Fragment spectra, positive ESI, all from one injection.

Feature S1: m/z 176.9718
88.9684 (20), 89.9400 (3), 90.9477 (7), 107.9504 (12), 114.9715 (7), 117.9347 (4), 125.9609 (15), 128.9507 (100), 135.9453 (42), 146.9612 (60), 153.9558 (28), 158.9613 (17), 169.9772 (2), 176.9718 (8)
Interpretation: Reads as inorganic or metal-containing ion. RT 8.5 min.

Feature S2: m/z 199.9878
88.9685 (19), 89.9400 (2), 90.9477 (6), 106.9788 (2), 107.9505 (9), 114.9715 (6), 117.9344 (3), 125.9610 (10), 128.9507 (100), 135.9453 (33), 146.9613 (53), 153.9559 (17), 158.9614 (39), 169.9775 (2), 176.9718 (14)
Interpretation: Reads as inorganic or metal-containing ion. RT 8.5 min.

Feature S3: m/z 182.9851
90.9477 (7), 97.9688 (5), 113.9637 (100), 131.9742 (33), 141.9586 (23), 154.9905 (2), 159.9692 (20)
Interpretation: Reads as inorganic or metal-containing ion. RT 8.5 min.

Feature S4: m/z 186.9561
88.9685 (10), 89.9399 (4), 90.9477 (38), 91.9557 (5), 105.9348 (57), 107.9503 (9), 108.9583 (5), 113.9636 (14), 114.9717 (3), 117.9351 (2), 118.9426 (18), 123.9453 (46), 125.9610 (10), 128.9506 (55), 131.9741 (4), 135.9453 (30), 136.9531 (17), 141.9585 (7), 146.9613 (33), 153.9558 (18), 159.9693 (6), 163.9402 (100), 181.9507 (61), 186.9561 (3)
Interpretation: Reads as inorganic or metal-containing ion. RT 8.6 min.

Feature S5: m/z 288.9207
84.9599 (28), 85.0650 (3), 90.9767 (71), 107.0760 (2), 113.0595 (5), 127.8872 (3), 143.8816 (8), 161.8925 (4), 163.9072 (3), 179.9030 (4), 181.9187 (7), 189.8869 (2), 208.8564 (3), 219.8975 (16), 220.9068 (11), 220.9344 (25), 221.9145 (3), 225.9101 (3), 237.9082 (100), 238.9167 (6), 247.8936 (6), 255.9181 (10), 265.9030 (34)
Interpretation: Reads as inorganic or metal-containing ion. RT 8.6 min.

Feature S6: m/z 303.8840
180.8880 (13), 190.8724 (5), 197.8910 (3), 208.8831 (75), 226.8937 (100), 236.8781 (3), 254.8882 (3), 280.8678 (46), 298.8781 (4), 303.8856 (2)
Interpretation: Reads as inorganic or metal-containing ion. RT 8.5 min.

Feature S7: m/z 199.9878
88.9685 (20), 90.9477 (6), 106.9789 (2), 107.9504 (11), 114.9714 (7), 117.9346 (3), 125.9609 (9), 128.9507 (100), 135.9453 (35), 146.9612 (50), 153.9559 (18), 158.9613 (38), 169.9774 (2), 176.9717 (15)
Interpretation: Reads as inorganic or metal-containing ion. RT 8.6 min.

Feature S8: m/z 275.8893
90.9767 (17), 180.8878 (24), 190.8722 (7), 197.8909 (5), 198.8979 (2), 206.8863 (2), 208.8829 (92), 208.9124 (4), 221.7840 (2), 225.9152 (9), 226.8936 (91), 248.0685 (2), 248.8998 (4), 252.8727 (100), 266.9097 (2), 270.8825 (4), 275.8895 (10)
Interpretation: Reads as inorganic or metal-containing ion. RT 8.6 min.

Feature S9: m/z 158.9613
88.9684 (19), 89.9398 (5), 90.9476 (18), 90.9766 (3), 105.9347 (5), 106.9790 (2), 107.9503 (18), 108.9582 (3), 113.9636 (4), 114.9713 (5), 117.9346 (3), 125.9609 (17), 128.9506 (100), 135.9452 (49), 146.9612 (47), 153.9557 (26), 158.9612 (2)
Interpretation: Reads as inorganic or metal-containing ion. RT 8.5 min.

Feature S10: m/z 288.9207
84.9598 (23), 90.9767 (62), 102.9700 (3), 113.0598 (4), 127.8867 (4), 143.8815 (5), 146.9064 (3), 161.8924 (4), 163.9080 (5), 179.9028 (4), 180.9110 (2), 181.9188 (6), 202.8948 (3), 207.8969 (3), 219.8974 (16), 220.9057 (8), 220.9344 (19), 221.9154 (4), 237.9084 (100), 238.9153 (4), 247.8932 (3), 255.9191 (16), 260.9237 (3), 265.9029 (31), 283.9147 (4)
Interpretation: Reads as inorganic or metal-containing ion. RT 8.5 min.

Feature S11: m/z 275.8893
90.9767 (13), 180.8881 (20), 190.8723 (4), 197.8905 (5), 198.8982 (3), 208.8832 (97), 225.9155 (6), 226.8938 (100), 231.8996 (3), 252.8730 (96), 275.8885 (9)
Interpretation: Reads as inorganic or metal-containing ion. RT 8.5 min.

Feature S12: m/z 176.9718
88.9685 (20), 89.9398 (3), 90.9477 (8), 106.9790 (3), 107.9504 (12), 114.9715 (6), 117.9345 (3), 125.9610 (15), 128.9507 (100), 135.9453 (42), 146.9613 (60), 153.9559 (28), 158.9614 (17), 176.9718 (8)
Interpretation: Reads as inorganic or metal-containing ion. RT 8.4 min.

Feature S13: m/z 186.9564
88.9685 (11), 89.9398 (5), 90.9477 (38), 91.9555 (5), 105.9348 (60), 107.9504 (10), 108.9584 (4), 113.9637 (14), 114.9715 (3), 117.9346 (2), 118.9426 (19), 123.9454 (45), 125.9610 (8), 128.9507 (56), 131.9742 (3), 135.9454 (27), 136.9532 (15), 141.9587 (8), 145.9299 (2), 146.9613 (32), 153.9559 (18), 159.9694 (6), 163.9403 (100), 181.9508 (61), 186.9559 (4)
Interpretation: Reads as inorganic or metal-containing ion. RT 8.5 min.

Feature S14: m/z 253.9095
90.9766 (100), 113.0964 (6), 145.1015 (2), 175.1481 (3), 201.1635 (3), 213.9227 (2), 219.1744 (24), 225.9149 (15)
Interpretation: Mass differences fit CO to 225.9149. Formula: undetermined. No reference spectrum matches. RT 8.5 min.

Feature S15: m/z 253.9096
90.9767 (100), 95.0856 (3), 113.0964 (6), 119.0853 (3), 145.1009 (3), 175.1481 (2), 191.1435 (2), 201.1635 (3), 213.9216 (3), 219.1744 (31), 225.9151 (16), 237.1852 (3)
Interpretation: Mass differences fit CO to 225.9151. Formula: undetermined. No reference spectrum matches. RT 8.5 min.

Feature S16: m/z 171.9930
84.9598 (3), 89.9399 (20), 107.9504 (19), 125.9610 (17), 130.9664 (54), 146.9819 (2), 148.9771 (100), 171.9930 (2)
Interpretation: Reads as inorganic or metal-containing ion. RT 8.5 min.

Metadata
Sample origin: Eutypa lata
MS platform: Q Exactive
Preparation in this study: Fungal culture extracts analysed by LC-MS on a Q Exactive.
Study design: Untargeted metabolomics of Eutypa lata fungal culture extracts, examining siderophore production with and without added iron. Design compares cultures grown with iron addition to those without.
This injection: treatment: iron added; extract: culture extract
Project: Fungal siderophores with iron-addition
Tags: wine, fungus, siderophore, iron
Accession: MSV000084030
